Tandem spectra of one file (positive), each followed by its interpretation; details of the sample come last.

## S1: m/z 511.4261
strong (>30%): 57.071 [C4H9+] 71.086 [C5H11+] 85.102 [C6H13+] 483.432 [C32H55N2O+ (CO lost)] 511.428 [C33H55N2O2+ precursor]
medium (5-30%): 68.050 [C4H6N+] 99.118 [C7H15+] 101.060 [C5H9O2+] 109.077 [C6H9N2+] 111.045 [C6H7O2+] 129.055 147.066 151.099 217.134 [C13H17N2O+] 311.258 465.251 484.436
weak (<5%): 55.055 69.071 80.948 83.050 91.931 104.108 154.120 178.123 203.118 [C12H15N2O+] 469.330 470.333
Which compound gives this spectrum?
Best ion formula, uncertain: C33H55N2O2+. RT = 405 s

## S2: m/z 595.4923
strong (>30%): 59.061 67.055 [C5H7+] 69.071 [C5H9+] 81.071 [C6H9+] 83.086 [C6H11+] 91.927 91.934 93.071 [C7H9+] 95.086 [C7H11+] 97.102 [C7H13+] 107.086 [C8H11+] 109.102 [C8H13+] 121.102 [C9H13+] 139.112 [C9H15O+] 279.232 [C18H31O2+] 391.356 559.474 [C36H63O4+ (2 H2O lost)] 560.474 577.487 [C36H65O5+ (H2O lost)]
medium (5-30%): 55.055 [C4H7+] 79.055 [C6H7+] 111.118 [C8H15+] 123.118 [C9H15+] 125.096 [C8H13O+] 133.101 [C10H13+] 135.117 [C10H15+] 435.347 [C27H47O4+ (C9H20O2 lost)] 578.481
What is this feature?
Ion C36H67O6+, likely [M+H]+ of C36H66O6; structure open. RT = 406 s

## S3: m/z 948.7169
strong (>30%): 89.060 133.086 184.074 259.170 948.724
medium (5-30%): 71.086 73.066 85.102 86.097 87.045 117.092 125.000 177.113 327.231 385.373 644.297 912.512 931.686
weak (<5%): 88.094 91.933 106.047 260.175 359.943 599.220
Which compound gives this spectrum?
Low-mass fragments fit 89.060 C4H9O2+, 87.045 C4H7O2+, 86.097 C5H12N+, 85.102 C6H13+, 71.086 C5H11+. RT = 406 s

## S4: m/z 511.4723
strong (>30%): 57.071 [C4H9+] 71.086 [C5H11+] 85.102 [C6H13+] 101.060 [C5H9O2+] 111.045 [C6H7O2+] 129.055 [C6H9O3+] 147.065 [C6H11O4+] 483.432
medium (5-30%): 55.055 [C4H7+] 69.071 [C5H9+] 83.050 [C5H7O+] 89.060 91.932 99.117 [C7H15+] 104.108 109.076 113.133 [C8H17+] 127.149 [C9H19+] 151.100 198.989 217.134 311.259 [C19H35O3+] 329.269 [C19H37O4+ (C13H26 lost)] 465.253 469.328 470.333 484.434
weak (<5%): 68.050
Which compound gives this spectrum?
Composition C32H63O4+; not identified further. RT = 407 s

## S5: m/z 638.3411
strong (>30%): 59.061 377.093 [C15H23O7P2+] 621.312 [C33H51O7P2+ (NH3 lost)]
medium (5-30%): 57.071 [C4H9+] 91.930 147.118 [C11H15+] 223.053 241.287 316.266 [C21H34NO+] 321.030 393.924 438.079 512.552 622.315
weak (<5%): 59.031 70.012
Which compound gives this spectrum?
Ion C33H54NO7P2+, likely [M+NH4]+ of C33H50O7P2; structure open. A better scan would help confirm this. RT = 433 s.
Candidates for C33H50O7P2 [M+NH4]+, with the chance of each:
CC(C)(C)c1ccc(OP2OCC3(CO2)COP(=O)(Oc2ccc(C(C)(C)C)cc2C(C)(C)C)OC3)c(C(C)(C)C)c1, p=36%
CC(C)(C)c1ccc(OP2(=O)OCC3(CO2)COP(=O)(c2ccc(C(C)(C)C)cc2C(C)(C)C)OC3)c(C(C)(C)C)c1 (in silico), p=3%
something else, p=61%

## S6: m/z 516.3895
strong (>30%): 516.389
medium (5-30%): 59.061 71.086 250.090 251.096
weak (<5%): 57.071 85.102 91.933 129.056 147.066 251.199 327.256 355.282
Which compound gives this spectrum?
Low-mass fragments fit 85.102 C6H13+, 71.086 C5H11+, 59.061 C2H7N2+, 57.071 C4H9+. RT = 440 s

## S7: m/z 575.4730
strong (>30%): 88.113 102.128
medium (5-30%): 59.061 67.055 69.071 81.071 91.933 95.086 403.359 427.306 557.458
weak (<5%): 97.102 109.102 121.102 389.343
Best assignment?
Low-mass fragments fit 102.128 C6H16N+, 95.086 C7H11+, 88.113 C5H14N+, 81.071 C6H9+, 69.071 C5H9+, 67.055 C5H7+, 59.061 C2H7N2+. RT = 443 s

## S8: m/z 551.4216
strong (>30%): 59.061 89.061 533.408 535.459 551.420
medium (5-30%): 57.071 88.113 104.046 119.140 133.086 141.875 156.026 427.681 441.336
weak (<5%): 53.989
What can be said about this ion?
Low-mass fragments fit 89.061 C4H9O2+, 88.113 C5H14N+, 59.061 C2H7N2+, 57.071 C4H9+. RT = 475 s

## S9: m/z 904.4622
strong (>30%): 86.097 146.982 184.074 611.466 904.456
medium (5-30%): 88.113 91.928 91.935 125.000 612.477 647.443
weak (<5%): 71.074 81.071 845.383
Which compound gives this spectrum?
Low-mass fragments fit 88.113 C5H14N+, 86.097 C5H12N+. RT = 504 s

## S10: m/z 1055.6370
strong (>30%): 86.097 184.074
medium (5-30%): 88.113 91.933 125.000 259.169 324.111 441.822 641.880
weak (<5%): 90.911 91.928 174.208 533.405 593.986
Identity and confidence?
Low-mass fragments fit 88.113 C5H14N+, 86.097 C5H12N+. RT = 511 s

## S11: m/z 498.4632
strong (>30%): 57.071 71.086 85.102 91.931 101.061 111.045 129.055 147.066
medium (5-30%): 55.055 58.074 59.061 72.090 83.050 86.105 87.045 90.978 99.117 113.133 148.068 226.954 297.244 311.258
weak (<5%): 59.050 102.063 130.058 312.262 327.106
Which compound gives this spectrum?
Best ion formula, uncertain: C31H61O4+. What was isolated is the M+1 isotope of that ion. RT = 624 s

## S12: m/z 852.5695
strong (>30%): 184.074 [C5H15NO4P+]
medium (5-30%): 86.097 [C5H12N+] 125.000 [C2H6O4P+] 146.982 185.077 437.362 [C27H49O4+]
weak (<5%): 91.931
Best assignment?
Best ion formula, uncertain: C47H83NO10P+. A better scan would help confirm this. RT = 638 s

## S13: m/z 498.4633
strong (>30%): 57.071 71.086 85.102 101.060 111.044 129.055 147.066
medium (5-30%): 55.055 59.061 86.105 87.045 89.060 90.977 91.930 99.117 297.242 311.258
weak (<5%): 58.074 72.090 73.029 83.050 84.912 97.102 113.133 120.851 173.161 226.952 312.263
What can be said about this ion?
Best ion formula, uncertain: C31H61O4+. What was isolated is the M+1 isotope of that ion. RT = 644 s

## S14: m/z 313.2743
strong (>30%): 57.071 [C4H9+] 71.086 [C5H11+] 91.933 313.275 [C19H37O3+ precursor]
medium (5-30%): 59.050 [C3H7O+] 67.055 [C5H7+] 81.071 [C6H9+] 83.086 [C6H11+] 85.102 [C6H13+] 89.060 95.086 [C7H11+] 103.076 [C5H11O2+] 257.243
Identity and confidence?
Probably MG 16:0, C19H38O4, as [M+H-H2O]+. RT = 655 s

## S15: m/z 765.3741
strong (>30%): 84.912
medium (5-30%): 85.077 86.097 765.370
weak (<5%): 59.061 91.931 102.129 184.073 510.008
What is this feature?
Low-mass fragments fit 86.097 C5H12N+, 85.077 C4H9N2+. RT = 672 s

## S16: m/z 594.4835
strong (>30%): 104.108 [C5H14NO+] 594.483 [C32H69NO6P+ precursor]
medium (5-30%): 59.061 81.070 [C6H9+] 86.097 [C5H12N+] 91.931 132.905 184.074 [C5H15NO4P+] 279.231 [C18H31O2+]
weak (<5%): 60.082 [C3H10N+] 67.055 95.086 [C7H11+] 107.145 125.000 [C2H6O4P+] 128.074 143.025 196.121 322.245 345.053 552.042
What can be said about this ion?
Ion C32H69NO6P+, likely [M+H]+ of C32H68NO6P; structure open. Class: Glycerophospholipids. RT = 682 s

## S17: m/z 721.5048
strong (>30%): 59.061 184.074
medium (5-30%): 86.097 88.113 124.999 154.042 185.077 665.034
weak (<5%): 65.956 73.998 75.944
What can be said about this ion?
Low-mass fragments fit 88.113 C5H14N+, 86.097 C5H12N+, 59.061 C2H7N2+. RT = 724 s

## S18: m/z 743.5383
strong (>30%): 184.074 [C5H15NO4P+]
medium (5-30%): 86.097 [C5H12N+] 125.001 [C2H6O4P+] 185.078 601.510
weak (<5%): 60.082 95.086 104.107 550.521 568.533
What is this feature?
Probably PC 32:4, C40H72NO8P, as [M+NH4]+. RT = 749 s

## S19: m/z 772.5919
strong (>30%): 184.074 [C5H15NO4P+]
medium (5-30%): 86.097 [C5H12N+] 125.000 [C2H6O4P+] 772.587 [C43H83NO8P+ precursor]
weak (<5%): 60.082 185.077 198.090
Best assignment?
Best ion formula, uncertain: C43H83NO8P+. A better scan would help confirm this. RT = 756 s

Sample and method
Species: Homo sapiens
MS platform: Q-Exactive
Preparation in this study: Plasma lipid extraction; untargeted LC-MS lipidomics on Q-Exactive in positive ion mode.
Method: positive mode LC-MS, Q-Exactive
Clinical group: normal control
Material: plasma
Study: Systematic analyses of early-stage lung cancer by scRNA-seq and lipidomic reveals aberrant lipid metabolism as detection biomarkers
